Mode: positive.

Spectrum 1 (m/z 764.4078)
70.065 (19) "C4H8N+"; 86.096 (12) "C5H12N+"; 116.070 (15) "C5H10NO2+"; 136.076 (6) "C8H10NO+"; 233.128 (85) "C13H17N2O2+"; 234.129 (13); 261.124 (21) "C14H17N2O3+"; 279.133 (9) "C14H19N2O4+"; 372.190 (8) "C20H26N3O4+"; 376.186 (37) "C19H26N3O5+"; 377.192 (6); 469.248 (8) "C30H33N2O3+"; 632.306 (35) "C34H42N5O7+"; 633.309 (14); 634.310 (8); 747.369 (100) "C44H51N4O7+ loss of NH3"; 748.374 (50); 749.373 (15)
ID: Best ion formula, uncertain: C44H54N5O7+. tR 4.3 min.

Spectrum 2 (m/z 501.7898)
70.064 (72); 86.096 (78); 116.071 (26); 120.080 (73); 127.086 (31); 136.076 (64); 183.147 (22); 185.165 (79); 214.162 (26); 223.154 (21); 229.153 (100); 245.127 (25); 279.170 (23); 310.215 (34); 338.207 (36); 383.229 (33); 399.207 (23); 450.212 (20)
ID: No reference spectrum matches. No formula scored well. Fragments with one fitting formula: 116.071 C5H10NO2+, 86.096 C5H12N+, 70.064 C4H8N+. tR 4.5 min.

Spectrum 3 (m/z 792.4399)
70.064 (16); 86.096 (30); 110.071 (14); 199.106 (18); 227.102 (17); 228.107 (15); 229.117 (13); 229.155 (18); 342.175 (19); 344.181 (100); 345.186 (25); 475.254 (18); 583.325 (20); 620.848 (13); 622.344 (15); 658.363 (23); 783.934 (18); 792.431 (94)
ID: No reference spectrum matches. No formula scored well. Fragments with one fitting formula: 86.096 C5H12N+. tR 4.3 min.

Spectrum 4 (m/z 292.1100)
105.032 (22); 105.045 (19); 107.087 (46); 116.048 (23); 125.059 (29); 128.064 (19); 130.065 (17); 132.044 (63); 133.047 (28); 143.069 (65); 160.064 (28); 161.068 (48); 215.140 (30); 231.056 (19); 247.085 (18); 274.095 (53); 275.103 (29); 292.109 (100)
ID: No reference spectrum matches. Formula candidates: C9H18N5O4S+, score 0.08. Precursor loses CH3NO to 247.085, C5H8O4 to 160.064. Fragments with one fitting formula: 130.065 C9H8N+, 105.045 C6H5N2+. tR 4.1 min.

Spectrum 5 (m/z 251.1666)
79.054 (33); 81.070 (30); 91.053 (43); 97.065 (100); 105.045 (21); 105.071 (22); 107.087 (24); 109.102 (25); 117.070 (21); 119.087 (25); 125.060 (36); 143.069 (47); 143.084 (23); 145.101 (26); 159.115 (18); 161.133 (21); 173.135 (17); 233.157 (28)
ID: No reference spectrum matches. No formula scored well. Fragments with one fitting formula: 161.133 C12H17+, 109.102 C8H13+, 105.071 C8H9+. tR 4.1 min.

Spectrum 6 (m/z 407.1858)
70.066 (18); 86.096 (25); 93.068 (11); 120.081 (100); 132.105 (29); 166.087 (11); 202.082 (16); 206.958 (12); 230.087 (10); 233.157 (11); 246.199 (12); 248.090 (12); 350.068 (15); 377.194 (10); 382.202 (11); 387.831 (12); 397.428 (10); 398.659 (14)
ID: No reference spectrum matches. No formula scored well. Fragments with one fitting formula: 120.081 C8H10N+, 86.096 C5H12N+, 70.066 C4H8N+. tR 4.1 min.

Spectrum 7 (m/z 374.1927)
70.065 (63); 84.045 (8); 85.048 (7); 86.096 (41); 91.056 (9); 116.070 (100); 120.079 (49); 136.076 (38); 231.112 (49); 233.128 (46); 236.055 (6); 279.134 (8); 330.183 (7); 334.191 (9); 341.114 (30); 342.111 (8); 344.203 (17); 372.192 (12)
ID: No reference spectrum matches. No formula scored well. Fragments with one fitting formula: 116.070 C5H10NO2+, 86.096 C5H12N+, 84.045 C4H6NO+, 70.065 C4H8N+. tR 4.2 min.

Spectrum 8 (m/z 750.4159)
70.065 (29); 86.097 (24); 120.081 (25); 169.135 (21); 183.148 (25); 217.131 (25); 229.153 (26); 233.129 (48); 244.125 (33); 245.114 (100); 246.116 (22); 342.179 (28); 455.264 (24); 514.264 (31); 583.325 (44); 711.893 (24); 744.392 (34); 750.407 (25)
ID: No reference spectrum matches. No formula scored well. Fragments with one fitting formula: 169.135 C9H17N2O+, 120.081 C8H10N+, 86.097 C5H12N+, 70.065 C4H8N+. tR 4.6 min.

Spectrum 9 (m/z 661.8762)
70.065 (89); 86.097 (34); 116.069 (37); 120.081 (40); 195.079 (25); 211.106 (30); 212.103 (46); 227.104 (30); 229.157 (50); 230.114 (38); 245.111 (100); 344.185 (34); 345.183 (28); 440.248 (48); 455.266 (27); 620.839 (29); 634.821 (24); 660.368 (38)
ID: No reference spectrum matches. No formula scored well. Fragments with one fitting formula: 120.081 C8H10N+, 86.097 C5H12N+, 70.065 C4H8N+. tR 4.2 min.

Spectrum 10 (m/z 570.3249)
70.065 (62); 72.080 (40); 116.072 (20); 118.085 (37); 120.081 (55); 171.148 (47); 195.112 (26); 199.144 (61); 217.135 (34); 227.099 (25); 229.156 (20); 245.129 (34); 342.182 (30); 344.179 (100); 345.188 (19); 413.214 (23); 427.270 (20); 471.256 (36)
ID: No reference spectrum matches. No formula scored well. Fragments with one fitting formula: 120.081 C8H10N+, 118.085 C5H12NO2+, 72.080 C4H10N+, 70.065 C4H8N+. tR 4.5 min.

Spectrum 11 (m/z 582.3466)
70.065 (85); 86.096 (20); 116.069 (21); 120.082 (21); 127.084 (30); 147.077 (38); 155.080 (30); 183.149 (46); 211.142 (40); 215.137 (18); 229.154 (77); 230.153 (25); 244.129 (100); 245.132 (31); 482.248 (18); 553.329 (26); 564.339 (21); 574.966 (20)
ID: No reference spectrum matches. No formula scored well. Fragments with one fitting formula: 120.082 C8H10N+, 86.096 C5H12N+, 70.065 C4H8N+. tR 4.6 min.

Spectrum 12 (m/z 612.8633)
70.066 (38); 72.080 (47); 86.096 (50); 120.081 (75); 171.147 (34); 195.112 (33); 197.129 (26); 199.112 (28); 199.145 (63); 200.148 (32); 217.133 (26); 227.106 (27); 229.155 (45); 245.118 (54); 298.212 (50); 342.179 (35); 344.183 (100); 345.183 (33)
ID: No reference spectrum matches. No formula scored well. Fragments with one fitting formula: 120.081 C8H10N+, 86.096 C5H12N+, 72.080 C4H10N+, 70.066 C4H8N+. tR 4.4 min.

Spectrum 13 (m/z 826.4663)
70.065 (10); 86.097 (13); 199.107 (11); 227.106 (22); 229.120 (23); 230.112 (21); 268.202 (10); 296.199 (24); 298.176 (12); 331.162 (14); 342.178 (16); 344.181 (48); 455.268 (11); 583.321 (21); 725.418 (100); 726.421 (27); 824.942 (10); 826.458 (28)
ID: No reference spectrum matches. No formula scored well. Fragments with one fitting formula: 86.097 C5H12N+, 70.065 C4H8N+. tR 4.4 min.

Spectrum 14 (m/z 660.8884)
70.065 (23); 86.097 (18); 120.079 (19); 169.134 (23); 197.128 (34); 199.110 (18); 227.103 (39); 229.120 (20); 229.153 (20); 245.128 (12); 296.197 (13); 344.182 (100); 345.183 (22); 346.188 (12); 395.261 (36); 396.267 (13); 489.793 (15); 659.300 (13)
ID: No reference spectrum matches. No formula scored well. Fragments with one fitting formula: 169.134 C9H17N2O+, 86.097 C5H12N+, 70.065 C4H8N+. tR 4.6 min.

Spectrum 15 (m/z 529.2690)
70.065 (9) "C4H8N+"; 86.097 (4) "C5H12N+"; 116.070 (3); 120.080 (5) "C8H10N+"; 130.065 (17) "C9H8N+"; 131.066 (3); 158.059 (4); 227.118 (100) "C14H15N2O+"; 228.121 (11); 229.154 (24) "C11H21N2O3+"; 230.158 (3); 255.113 (84) "C15H15N2O2+"; 256.116 (6); 283.108 (58) "C16H15N2O3+"; 284.110 (8); 380.161 (31) "C21H22N3O4+"; 381.165 (7); 511.253 (6) "C27H35N4O6+ loss of H2O"
ID: Best ion formula, uncertain: C27H37N4O7+. Another ion of the same compound would help confirm this. tR 4.4 min.

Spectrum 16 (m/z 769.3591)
72.080 (2) "C4H10N+"; 86.095 (2); 120.079 (2) "C6H11NNa+"; 183.148 (3) "C10H19N2O+"; 230.114 (3); 244.131 (3); 301.115 (2); 376.191 (2); 398.165 (3); 509.238 (2); 511.251 (2); 626.292 (5) "C33H41N5NaO6+"; 672.303 (10); 673.298 (6); 705.355 (2); 710.347 (2) "C38H49N5NaO7+ loss of CHNO2"; 766.405 (2); 769.354 (100) "precursor"
ID: Ion C39H50N6NaO9+, likely [M+Na]+ of C39H50N6O9; structure open. Another ion of the same compound would help confirm this. tR 4.2 min.

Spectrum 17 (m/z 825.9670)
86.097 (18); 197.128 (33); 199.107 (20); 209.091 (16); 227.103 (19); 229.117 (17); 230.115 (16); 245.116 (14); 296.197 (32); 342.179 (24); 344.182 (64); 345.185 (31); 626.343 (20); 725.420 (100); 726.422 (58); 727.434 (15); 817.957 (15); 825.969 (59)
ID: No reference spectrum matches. No formula scored well. Fragments with one fitting formula: 86.097 C5H12N+. tR 4.3 min.

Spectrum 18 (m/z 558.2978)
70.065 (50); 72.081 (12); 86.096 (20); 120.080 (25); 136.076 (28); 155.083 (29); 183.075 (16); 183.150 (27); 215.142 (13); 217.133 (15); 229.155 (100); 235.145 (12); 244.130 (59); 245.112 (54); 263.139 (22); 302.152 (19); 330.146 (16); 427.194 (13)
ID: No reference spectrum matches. No formula scored well. Fragments with one fitting formula: 86.096 C5H12N+, 72.081 C4H10N+, 70.065 C4H8N+. tR 4.1 min.

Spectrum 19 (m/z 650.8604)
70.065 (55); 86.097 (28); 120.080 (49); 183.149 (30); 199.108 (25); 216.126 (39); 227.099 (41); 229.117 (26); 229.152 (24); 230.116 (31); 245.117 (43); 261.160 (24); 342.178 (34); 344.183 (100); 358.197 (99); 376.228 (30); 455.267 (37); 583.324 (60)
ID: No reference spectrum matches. No formula scored well. Fragments with one fitting formula: 120.080 C8H10N+, 86.097 C5H12N+, 70.065 C4H8N+. tR 4.0 min.

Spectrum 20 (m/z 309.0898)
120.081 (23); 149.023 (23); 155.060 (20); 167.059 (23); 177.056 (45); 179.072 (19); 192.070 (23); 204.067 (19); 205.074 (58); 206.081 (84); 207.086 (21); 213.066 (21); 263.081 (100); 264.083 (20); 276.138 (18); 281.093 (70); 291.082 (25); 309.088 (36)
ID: Ion C17H13N2O4+, likely [M+H]+ of C17H12N2O4; structure open. tR 4.6 min.

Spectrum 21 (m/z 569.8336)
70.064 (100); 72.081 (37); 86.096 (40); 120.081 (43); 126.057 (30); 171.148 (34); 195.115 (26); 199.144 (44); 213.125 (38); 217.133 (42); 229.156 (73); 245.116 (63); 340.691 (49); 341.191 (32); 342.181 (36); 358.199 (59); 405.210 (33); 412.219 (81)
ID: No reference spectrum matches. No formula scored well. Fragments with one fitting formula: 120.081 C8H10N+, 86.096 C5H12N+, 72.081 C4H10N+, 70.064 C4H8N+. tR 4.3 min.

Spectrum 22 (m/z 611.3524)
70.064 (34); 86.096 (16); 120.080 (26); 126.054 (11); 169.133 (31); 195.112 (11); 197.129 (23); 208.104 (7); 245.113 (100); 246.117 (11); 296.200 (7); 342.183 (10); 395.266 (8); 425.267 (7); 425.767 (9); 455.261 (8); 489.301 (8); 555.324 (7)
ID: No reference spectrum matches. No formula scored well. Fragments with one fitting formula: 120.080 C8H10N+, 86.096 C5H12N+, 70.064 C4H8N+. tR 4.2 min.

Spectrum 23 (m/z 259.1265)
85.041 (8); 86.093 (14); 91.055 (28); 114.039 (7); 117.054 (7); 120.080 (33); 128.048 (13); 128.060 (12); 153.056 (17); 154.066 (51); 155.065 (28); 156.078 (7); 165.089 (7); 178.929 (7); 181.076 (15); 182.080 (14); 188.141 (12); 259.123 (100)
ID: Best ion formula, uncertain: C18H15N2+. This scan alone may not settle the call. tR 4.4 min.

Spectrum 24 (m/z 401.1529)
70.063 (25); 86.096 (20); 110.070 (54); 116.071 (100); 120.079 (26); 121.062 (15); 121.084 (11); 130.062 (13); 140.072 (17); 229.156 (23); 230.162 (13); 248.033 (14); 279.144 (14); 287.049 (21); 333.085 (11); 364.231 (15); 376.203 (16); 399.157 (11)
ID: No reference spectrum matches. No formula scored well. Precursor loses C5H8 to 333.085. Fragments with one fitting formula: 116.071 C5H10NO2+, 86.096 C5H12N+. tR 4.2 min.

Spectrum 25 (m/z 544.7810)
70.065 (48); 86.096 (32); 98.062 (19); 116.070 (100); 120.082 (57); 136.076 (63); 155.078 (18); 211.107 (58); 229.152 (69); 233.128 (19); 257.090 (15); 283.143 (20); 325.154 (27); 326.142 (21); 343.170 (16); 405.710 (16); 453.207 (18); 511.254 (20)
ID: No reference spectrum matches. No formula scored well. Fragments with one fitting formula: 120.082 C8H10N+, 116.070 C5H10NO2+, 86.096 C5H12N+, 70.065 C4H8N+. tR 4.1 min.

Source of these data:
Mass spectrometer: Xevo G2 Q-Tof
Run details: run type: medium control
Data set: Stachybotrys at
